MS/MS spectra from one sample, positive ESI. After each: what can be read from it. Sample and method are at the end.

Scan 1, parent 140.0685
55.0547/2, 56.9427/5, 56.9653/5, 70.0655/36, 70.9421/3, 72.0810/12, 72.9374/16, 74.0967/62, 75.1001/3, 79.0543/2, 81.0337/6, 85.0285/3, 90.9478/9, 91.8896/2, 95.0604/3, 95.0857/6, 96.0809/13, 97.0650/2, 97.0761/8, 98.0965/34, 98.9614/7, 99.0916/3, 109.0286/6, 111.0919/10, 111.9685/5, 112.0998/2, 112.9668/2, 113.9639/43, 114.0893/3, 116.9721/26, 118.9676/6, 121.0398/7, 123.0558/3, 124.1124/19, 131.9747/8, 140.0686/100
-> Small ions: 95.0604 C5H7N2+, 72.0810 C4H10N+, 70.0655 C4H8N+. Elutes at 5.4 min.

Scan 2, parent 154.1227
51.9861/1, 58.0657/1 "C3H8N+ (C6H8O lost)", 66.9867/1, 67.0546/3 "C5H7+ (C4H9NO lost)", 69.0702/1 "C5H9+ (C4H7NO lost)", 72.9374/5, 81.0702/1 "C6H9+ (C3H7NO lost)", 83.9300/1, 85.9456/1, 90.9478/1, 91.8877/1, 93.0700/1 "C7H9+ (C2H7NO lost)", 95.0492/13 "C6H7O+ (C3H9N lost)", 95.0856/5 "C7H11+ (C2H5NO lost)", 97.0649/3 "C6H9O+ (C3H7N lost)", 98.0601/1 "C5H8NO+ (C4H8 lost)", 98.9843/1, 104.1025/1, 109.0649/1 "C7H9O+ (C2H7N lost)", 109.1014/2 "C8H13+ (CH3NO lost)", 111.0806/1 "C7H11O+ (C2H5N lost)", 113.1075/3, 113.9639/8, 127.0756/4, 127.0869/1, 131.9512/1, 131.9746/2, 137.0966/2 "C9H13O+ (NH3 lost)", 147.8727/1, 149.9618/1, 154.1228/100 "precursor"
-> Ion formula probably C9H16NO+. Confidence 0.59. Elutes at 5.4 min.

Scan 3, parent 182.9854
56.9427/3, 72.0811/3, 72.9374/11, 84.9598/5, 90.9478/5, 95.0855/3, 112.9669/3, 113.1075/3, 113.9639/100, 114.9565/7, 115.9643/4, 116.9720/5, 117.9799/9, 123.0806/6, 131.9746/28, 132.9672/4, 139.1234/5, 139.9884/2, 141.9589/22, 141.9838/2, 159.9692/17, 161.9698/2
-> Reads as inorganic or metal-containing ion. Confidence 0.80. Elutes at 5.5 min.

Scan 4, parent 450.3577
55.0548/10 "C4H7+", 57.0705/7 "C4H9+", 58.0657/7, 67.0547/7 "C5H7+", 69.0703/8 "C5H9+", 81.0701/11 "C6H9+", 89.0598/36, 95.0857/9 "C7H11+", 97.1014/8 "C7H13+", 98.9844/19, 107.0707/10 "C4H11O3+", 107.0858/7 "C8H11+", 109.1015/14 "C8H13+", 119.0860/7 "C9H11+", 123.1171/6 "C9H15+", 127.0160/10, 133.1019/8 "C10H13+", 145.1225/28 "C8H17O2+", 147.1174/7 "C11H15+", 155.0110/19, 155.0705/37 "C8H11O3+", 159.1168/10 "C12H15+", 163.1331/38 "C8H19O3+", 183.0422/17, 184.0459/7, 213.1641/10 "C16H21+", 215.1799/8 "C16H23+", 217.1069/7, 227.1797/11 "C17H23+", 241.1956/12 "C18H25+", 317.1967/26, 379.3026/7, 397.3102/100 "C27H41O2+ (2 H2O + NH3 lost)", 398.3124/25, 415.3210/87 "C27H43O3+ (H2O + NH3 lost)", 416.3246/28
-> Ion C27H48NO4+, likely [M+NH4]+ of C27H44O4; structure open. Class: Steroids and steroid derivatives. Confidence 0.76. Elutes at 5.5 min.

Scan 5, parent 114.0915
55.0548/4 "C4H7+ (C2H5NO lost)", 56.0500/1, 57.0340/1, 58.0656/6 "C3H8N+ (C3H4O lost)", 62.0244/2, 68.0498/4 "C4H6N+ (C2H6O lost)", 69.0702/6 "C5H9+ (CH3NO lost)", 70.0655/18 "C4H8N+ (C2H4O lost)", 71.0294/47, 71.0687/1, 72.0282/6, 72.0811/37 "C4H10N+ (C2H2O lost)", 72.9374/3, 73.0652/1, 74.0967/2, 79.0545/9 "C6H7+ (H2O + NH3 lost)", 80.0345/10, 81.0335/1, 82.0140/2, 83.0606/1, 86.0602/3 "C4H8NO+ (C2H4 lost)", 86.0840/3, 86.0966/1, 86.9913/1, 90.0006/1, 90.9477/1, 91.0008/2, 91.8883/2, 96.0808/16 "C6H10N+ (H2O lost)", 97.0650/4 "C6H9O+ (NH3 lost)", 97.0842/1, 98.0965/5, 100.0245/3, 114.0916/100 "precursor"
-> Ion C6H12NO+, likely [M+H]+ of C6H11NO; structure open. Confidence 0.73. Elutes at 5.5 min.

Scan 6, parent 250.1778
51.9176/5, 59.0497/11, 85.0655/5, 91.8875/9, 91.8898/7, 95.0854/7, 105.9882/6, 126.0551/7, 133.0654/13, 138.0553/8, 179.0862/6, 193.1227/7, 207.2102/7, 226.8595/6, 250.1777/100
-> Composition C13H25NNaO2+; not identified further. Another ion of the same compound would help confirm this. Elutes at 5.5 min.

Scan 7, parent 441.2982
57.0703/6 "C4H9+", 69.0702/7 "C5H9+", 72.9123/5, 81.0700/17 "C6H9+", 85.0648/5 "C5H9O+", 89.0600/6, 90.9767/46, 91.8888/12, 93.0700/5 "C7H9+", 95.0855/22 "C7H11+", 97.1012/8 "C7H13+", 107.0855/6 "C8H11+", 109.1013/14 "C8H13+", 111.0804/6 "C7H11O+", 119.0856/6 "C9H11+", 121.1015/11 "C9H13+", 123.1172/10 "C9H15+", 127.0163/5 "C7H4NaO+", 133.1013/7 "C10H13+", 135.1172/8 "C10H15+", 144.0907/5, 147.1172/8 "C11H15+", 149.0965/11 "C10H13O+", 149.1329/8 "C11H17+", 151.0756/12 "C9H11O2+", 155.0107/10, 158.9640/10, 159.1173/7 "C12H15+", 161.1325/11 "C12H17+", 165.0912/53 "C10H13O2+", 173.1333/6 "C13H17+", 176.0608/6, 197.0090/5, 203.1434/7 "C14H19O+", 441.2977/100 "precursor"
-> Ion formula probably C26H42NaO4+. Confidence 0.51. Elutes at 5.5 min.
Chance of each structure for C26H42O4 [M+Na]+: 11'-Carboxy-alpha-chromanol, Cc1c(C)c2c(c(C)c1O)CCC(C)(CCCC(C)CCCC(C)CCC(=O)O)O2 0.29; Cc1c(C)c2c(c(C)c1OCOCO)CCC(C)(C=CCC(C)CCCC(C)C)O2 0.11; none of these 0.60

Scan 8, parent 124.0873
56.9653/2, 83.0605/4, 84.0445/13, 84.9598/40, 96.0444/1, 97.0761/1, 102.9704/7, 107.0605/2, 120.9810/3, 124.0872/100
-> Ion formula probably C6H10N3+. This spectrum alone may not be enough to confirm it. Elutes at 5.5 min.

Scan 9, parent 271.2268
55.0548/10 "C4H7+", 57.0704/27 "C4H9+", 62.0605/100, 67.0546/13 "C5H7+", 69.0702/29 "C5H9+", 81.0700/42 "C6H9+", 83.0857/26 "C6H11+", 85.1013/44 "C6H13+", 90.9767/67, 91.8878/10, 93.0700/15 "C7H9+", 95.0856/47 "C7H11+", 97.1013/20 "C7H13+", 105.0703/12 "C8H9+", 107.0856/21 "C8H11+", 109.1014/47 "C8H13+", 111.1171/12 "C8H15+", 113.0963/30 "C7H13O+", 119.0859/17 "C9H11+", 121.1015/22 "C9H13+", 123.1171/20 "C9H15+", 133.1015/22 "C10H13+", 135.1171/16 "C10H15+", 147.1172/19 "C11H15+", 161.1325/16, 163.1486/11, 175.1484/17 "C13H19+ (C3H12O3 lost)", 177.1640/9 "C13H21+ (C3H10O3 lost)", 204.9570/9, 217.1953/12 "C16H25+ (3 H2O lost)", 228.1958/15, 230.2480/23, 235.2061/18 "C16H27O+ (2 H2O lost)", 254.2478/16, 255.2324/19, 271.2270/25 "precursor"
-> Ion C16H31O3+, likely [M+H]+ of C16H30O3; structure open. Confidence 0.82. Elutes at 5.5 min.

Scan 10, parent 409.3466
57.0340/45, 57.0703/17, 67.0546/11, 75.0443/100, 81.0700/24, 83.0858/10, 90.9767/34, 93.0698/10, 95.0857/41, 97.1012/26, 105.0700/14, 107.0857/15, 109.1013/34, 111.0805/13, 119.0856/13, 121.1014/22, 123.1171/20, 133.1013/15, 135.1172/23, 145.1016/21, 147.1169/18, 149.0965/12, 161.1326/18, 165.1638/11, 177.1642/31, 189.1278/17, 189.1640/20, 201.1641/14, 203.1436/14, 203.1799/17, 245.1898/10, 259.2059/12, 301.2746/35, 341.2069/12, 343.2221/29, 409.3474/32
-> Small ions: 165.1638 C12H21+, 161.1326 C12H17+, 149.0965 C10H13O+, 147.1169 C11H15+, 145.1016 C11H13+, 135.1172 C10H15+, 133.1013 C10H13+, 123.1171 C9H15+, 121.1014 C9H13+, 119.0856 C9H11+, 111.0805 C7H11O+, 109.1013 C8H13+, 107.0857 C8H11+, 105.0700 C8H9+, 97.1012 C7H13+, 95.0857 C7H11+, 93.0698 C7H9+, 83.0858 C6H11+, 81.0700 C6H9+, 75.0443 C3H7O2+, 67.0546 C5H7+, 57.0703 C4H9+, 57.0340 C3H5O+. Elutes at 5.5 min.

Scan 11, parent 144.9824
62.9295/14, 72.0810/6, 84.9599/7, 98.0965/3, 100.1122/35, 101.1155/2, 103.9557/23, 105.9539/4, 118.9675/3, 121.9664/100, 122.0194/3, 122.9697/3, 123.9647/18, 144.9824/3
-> Reads as inorganic or metal-containing ion. Confidence 0.80. Elutes at 5.5 min.

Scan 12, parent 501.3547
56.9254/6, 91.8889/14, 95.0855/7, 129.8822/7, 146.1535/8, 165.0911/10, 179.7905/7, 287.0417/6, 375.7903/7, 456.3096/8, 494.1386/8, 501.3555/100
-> Composition C29H50NaO5+; not identified further. Another ion of the same compound would help confirm this. Elutes at 5.5 min.

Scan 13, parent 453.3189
55.0548/2, 57.0340/3 "C3H5O+", 57.0704/3 "C4H9+", 69.0702/5 "C5H9+", 71.0859/2, 81.0701/2, 83.0857/4 "C6H11+", 85.1013/2, 89.0598/1, 95.0856/2, 97.1013/5 "C7H13+", 98.9842/25, 109.1014/1, 111.1168/3 "C8H15+", 115.0368/53 "C3H8NaO3+", 116.0401/3, 155.0105/60, 173.0212/8, 229.0472/9, 361.2715/4 "C21H38NaO3+ (C3H8O3 lost)", 453.3187/100 "precursor"
-> Ion C24H46NaO6+, likely [M+Na]+ of C24H46O6; structure open. Confidence 0.74. Elutes at 5.6 min.

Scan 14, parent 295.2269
55.0547/6 "C4H7+", 57.0705/5 "C4H9+", 67.0546/15 "C5H7+", 69.0703/12 "C5H9+", 71.0858/29 "C5H11+", 79.0543/13 "C6H7+", 80.9480/8, 81.0700/19 "C6H9+", 83.0857/12 "C6H11+", 85.0649/7 "C5H9O+", 90.9767/100, 91.0542/9 "C7H7+", 93.0700/26 "C7H9+", 95.0855/21 "C7H11+", 97.0647/4 "C6H9O+", 97.1013/7 "C7H13+", 99.0805/21 "C6H11O+", 105.0701/9 "C8H9+", 107.0857/18 "C8H11+", 109.1014/13 "C8H13+", 121.1016/15 "C9H13+", 125.0965/5 "C8H13O+", 133.1017/10 "C10H13+", 135.1171/17 "C10H15+", 147.1171/8 "C11H15+", 149.1327/9 "C11H17+", 151.1119/11 "C10H15O+", 158.9640/33, 161.1327/9 "C12H17+", 165.1276/6 "C11H17O+", 167.1068/5 "C10H15O2+", 179.1431/21 "C12H19O+", 180.1467/6, 226.9516/8, 277.2164/26 "C18H29O2+ (H2O lost)", 278.2203/7
-> Ion C18H31O3+, likely [M+H]+ of C18H30O3; structure open. Confidence 0.83. Elutes at 5.6 min.

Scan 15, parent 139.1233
55.0547/1, 56.9426/1, 56.9653/4, 57.0704/1, 57.9352/2, 58.0656/1, 70.0655/6 "C4H8N+ (C4H7N lost)", 70.9421/1, 72.0810/2 "C4H10N+ (C4H5N lost)", 74.0967/29 "C4H12N+ (C4H3N lost)", 75.1000/1, 79.0545/1, 81.0336/1, 81.0701/1, 84.0809/1, 91.8892/2, 95.0856/1, 96.0809/4 "C6H10N+ (C2H5N lost)", 97.0649/2, 97.0762/6 "C5H9N2+ (C3H6 lost)", 98.0965/10 "C6H12N+ (C2H3N lost)", 98.9613/3, 98.9844/1, 99.0995/1, 111.0555/1, 111.0918/6 "C6H11N2+ (C2H4 lost)", 111.9685/2, 112.9669/1, 113.9639/4, 114.0891/1, 116.9721/15, 117.9796/1, 121.0399/5, 124.1124/3, 131.9746/1, 139.1234/100 "precursor"
-> Ion formula probably C8H15N2+. A better scan would help confirm this. Confidence 0.72. Elutes at 5.6 min.

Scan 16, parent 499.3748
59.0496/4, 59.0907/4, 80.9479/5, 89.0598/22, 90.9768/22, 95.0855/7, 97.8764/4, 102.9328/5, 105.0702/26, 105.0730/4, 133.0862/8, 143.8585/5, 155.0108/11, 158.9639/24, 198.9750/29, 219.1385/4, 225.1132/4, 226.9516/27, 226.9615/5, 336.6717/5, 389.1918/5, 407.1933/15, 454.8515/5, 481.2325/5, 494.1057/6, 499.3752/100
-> Small ions: 133.0862 C6H13O3+, 105.0702 C8H9+, 95.0855 C7H11+, 89.0598 C4H9O2+, 59.0496 C3H7O+. Elutes at 5.6 min.
